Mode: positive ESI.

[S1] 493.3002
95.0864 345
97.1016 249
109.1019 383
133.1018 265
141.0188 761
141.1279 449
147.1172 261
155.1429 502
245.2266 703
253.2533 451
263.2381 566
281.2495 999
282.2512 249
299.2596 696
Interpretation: Ion C24H45O10+, likely [M+H]+ of C24H44O10; structure open. Observed at 5.4 min.
Annotated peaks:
- 299.2596: C18H35O3+
- 281.2495: C18H33O2+
- 263.2381: C18H31O+
- 253.2533: C17H33O+
- 245.2266: C18H29+
- 155.1429: C10H19O+
- 147.1172: C11H15+
- 141.1279: C9H17O+
- 141.0188: C6H5O4+
- 133.1018: C10H13+
- 109.1019: C8H13+
- 97.1016: C7H13+
- 95.0864: C7H11+

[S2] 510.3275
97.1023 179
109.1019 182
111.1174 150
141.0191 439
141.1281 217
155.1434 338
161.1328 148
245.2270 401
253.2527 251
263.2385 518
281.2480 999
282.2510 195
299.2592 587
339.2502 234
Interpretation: Ion C24H48NO10+, likely [M+NH4]+ of C24H44O10; structure open. Observed at 5.4 min.
Annotated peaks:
- 299.2592: C18H35O3+
- 281.2480: C18H33O2+
- 263.2385: C18H31O+
- 253.2527: C17H33O+
- 245.2270: C18H29+
- 161.1328: C12H17+
- 155.1434: C10H19O+
- 141.1281: C9H17O+
- 141.0191: C6H5O4+
- 111.1174: C8H15+
- 109.1019: C8H13+
- 97.1023: C7H13+

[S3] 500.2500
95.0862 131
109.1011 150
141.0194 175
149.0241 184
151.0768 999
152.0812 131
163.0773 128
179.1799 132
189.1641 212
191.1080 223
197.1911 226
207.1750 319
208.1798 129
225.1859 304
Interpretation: Ion C24H38NO10+, likely [M+NH4]+ of C24H34O10; structure open. A better scan would help confirm this. Observed at 4.6 min.
Annotated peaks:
- 225.1859: C14H25O2+
- 207.1750: C14H23O+
- 197.1911: C13H25O+
- 191.1080: C12H15O2+
- 189.1641: C14H21+
- 179.1799: C13H23+
- 151.0768: C9H11O2+
- 149.0241: C8H5O3+
- 141.0194: C6H5O4+
- 109.1011: C8H13+
- 95.0862: C7H11+

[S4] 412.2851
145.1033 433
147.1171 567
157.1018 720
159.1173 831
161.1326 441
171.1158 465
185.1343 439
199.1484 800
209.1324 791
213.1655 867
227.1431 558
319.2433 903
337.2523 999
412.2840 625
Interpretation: Neutral losses: C2H5NO2 to 337.2523. By mass alone: 161.1326 C12H17+, 159.1173 C12H15+, 157.1018 C12H13+, 147.1171 C11H15+. Observed at 4.8 min.

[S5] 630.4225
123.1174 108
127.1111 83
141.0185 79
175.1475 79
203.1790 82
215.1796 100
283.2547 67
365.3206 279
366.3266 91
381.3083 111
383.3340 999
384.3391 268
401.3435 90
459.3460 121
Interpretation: Ion C33H60NO10+, likely [M+NH4]+ of C33H56O10; structure open. Observed at 5.3 min.

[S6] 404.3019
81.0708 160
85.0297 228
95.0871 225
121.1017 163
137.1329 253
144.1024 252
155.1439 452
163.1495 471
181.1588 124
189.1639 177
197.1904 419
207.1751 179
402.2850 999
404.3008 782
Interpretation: Best ion formula, uncertain: C21H42NO6+. Observed at 4.5 min.
Annotated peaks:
- 404.3008: C21H42NO6+ precursor
- 207.1751: C14H23O+
- 197.1904: C13H25O+
- 189.1639: C14H21+
- 181.1588: C12H21O+
- 163.1495: C12H19+
- 155.1439: C10H19O+
- 144.1024: C7H14NO2+
- 137.1329: C10H17+
- 121.1017: C9H13+
- 85.0297: C4H5O2+
- 81.0708: C6H9+

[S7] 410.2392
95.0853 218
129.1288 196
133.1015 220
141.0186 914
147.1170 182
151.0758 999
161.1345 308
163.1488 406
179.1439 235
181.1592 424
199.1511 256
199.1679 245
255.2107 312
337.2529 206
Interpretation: By mass alone: 163.1488 C12H19+, 147.1170 C11H15+, 133.1015 C10H13+, 129.1288 C8H17O+, 95.0853 C7H11+. Observed at 4.7 min.

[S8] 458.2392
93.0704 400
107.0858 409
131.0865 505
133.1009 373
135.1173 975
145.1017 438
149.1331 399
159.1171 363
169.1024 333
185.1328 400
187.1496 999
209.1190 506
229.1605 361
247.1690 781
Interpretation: Best ion formula, uncertain: C22H36NO9+. Observed at 4.9 min.
Annotated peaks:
- 229.1605: C16H21O+
- 209.1190: C12H17O3+
- 187.1496: C14H19+
- 185.1328: C14H17+
- 169.1024: C13H13+
- 159.1171: C12H15+
- 149.1331: C11H17+
- 145.1017: C11H13+
- 135.1173: C10H15+
- 131.0865: C10H11+
- 107.0858: C8H11+
- 93.0704: C7H9+

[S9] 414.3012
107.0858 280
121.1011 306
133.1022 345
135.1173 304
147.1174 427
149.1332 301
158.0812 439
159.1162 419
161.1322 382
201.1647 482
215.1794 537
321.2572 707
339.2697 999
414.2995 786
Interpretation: Neutral losses: C2H5NO2 to 339.2697. By mass alone: 149.1332 C11H17+, 147.1174 C11H15+, 135.1173 C10H15+, 133.1022 C10H13+, 121.1011 C9H13+, 107.0858 C8H11+. Observed at 5.0 min.

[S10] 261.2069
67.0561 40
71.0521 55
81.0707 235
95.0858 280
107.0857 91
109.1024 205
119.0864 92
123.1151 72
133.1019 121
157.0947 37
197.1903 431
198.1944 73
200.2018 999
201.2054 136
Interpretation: Best ion formula, uncertain: C14H29O4+. Observed at 4.5 min.
Annotated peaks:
- 197.1903: C13H25O+ (CH2O2 + H2O lost)
- 133.1019: C10H13+
- 119.0864: C9H11+
- 109.1024: C8H13+
- 107.0857: C8H11+
- 95.0858: C7H11+
- 81.0707: C6H9+

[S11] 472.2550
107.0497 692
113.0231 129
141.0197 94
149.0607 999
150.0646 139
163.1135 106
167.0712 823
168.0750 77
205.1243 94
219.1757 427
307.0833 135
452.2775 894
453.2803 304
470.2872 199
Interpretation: Ion C23H38NO9+, likely [M+NH4]+ of C23H34O9; structure open. Observed at 5.2 min.
Structure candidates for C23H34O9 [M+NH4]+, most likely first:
- CC(C)(C)c1cc(CCC(=O)OC2OC(C(=O)O)C(O)C(O)C2O)cc(C(C)(C)C)c1O (in silico) 0.19
- not listed 0.81
Annotated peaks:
- 219.1757: C15H23O+
- 205.1243: C13H17O2+
- 167.0712: C9H11O3+
- 163.1135: C11H15O+
- 149.0607: C9H9O2+
- 141.0197: C6H5O4+
- 113.0231: C5H5O3+
- 107.0497: C7H7O+

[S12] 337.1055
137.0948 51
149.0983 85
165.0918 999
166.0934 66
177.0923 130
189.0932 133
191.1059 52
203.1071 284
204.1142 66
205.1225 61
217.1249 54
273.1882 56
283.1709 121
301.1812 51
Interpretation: Best ion formula, uncertain: C18H18NaO5+. Observed at 5.2 min.
Annotated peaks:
- 203.1071: C13H15O2+
- 177.0923: C11H13O2+
- 165.0918: C10H13O2+

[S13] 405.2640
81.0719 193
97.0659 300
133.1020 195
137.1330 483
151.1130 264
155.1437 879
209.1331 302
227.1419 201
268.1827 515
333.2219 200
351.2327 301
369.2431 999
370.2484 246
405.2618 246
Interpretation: Ion C24H37O5+, likely [M+H]+ of C24H36O5; structure open. Likely class: Steroids and steroid derivatives. Observed at 4.7 min.
Structure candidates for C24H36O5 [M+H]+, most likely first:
- 7alpha,12alpha-dihydroxy-3-oxochol-4-en-24-oate, CC(CCC(=O)O)C1CCC2C3C(O)CC4=CC(=O)CCC4(C)C3CC(O)C12C 0.44
- 3alpha,12alpha-Dihydroxy-6-oxo-5beta-chol-7-en-24-oic Acid, CC(CCC(=O)O)C1CCC2C3=CC(=O)C4CC(O)CCC4(C)C3CC(O)C21C 0.16
- not listed 0.40
Annotated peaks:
- 405.2618: C24H37O5+ precursor
- 369.2431: C24H33O3+ (2 H2O lost)
- 351.2327: C24H31O2+ (3 H2O lost)
- 333.2219: C24H29O+ (H8O4 lost)
- 268.1827: C19H24O+•
- 209.1331: C16H17+
- 155.1437: C10H19O+
- 151.1130: C10H15O+
- 137.1330: C10H17+
- 133.1020: C10H13+
- 97.0659: C6H9O+

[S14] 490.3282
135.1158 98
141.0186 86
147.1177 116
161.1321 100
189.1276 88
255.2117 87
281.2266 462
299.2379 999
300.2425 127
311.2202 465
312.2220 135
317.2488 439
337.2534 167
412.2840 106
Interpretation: Ranked ion formulas (unconfirmed): C23H50NNaO6P+ (92% of fragment height). By mass alone: 147.1177 C11H15+. Observed at 5.0 min.

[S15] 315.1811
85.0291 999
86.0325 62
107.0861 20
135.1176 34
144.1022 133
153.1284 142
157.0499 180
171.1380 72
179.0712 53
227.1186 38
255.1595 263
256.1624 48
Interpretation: Neutral losses: C2H4O2 to 255.1595, C6H10O5 to 153.1284. By mass alone: 153.1284 C10H17O+, 85.0291 C4H5O2+. Observed at 4.6 min.

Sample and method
Organism or sample type: Homo sapiens
Instrument: maXis
This injection: clinical group: pregnant; treatment: before probiotic supplement; material: urine; method: C18 RP-UHPLC, positive, Bruker maXis Impact
Project: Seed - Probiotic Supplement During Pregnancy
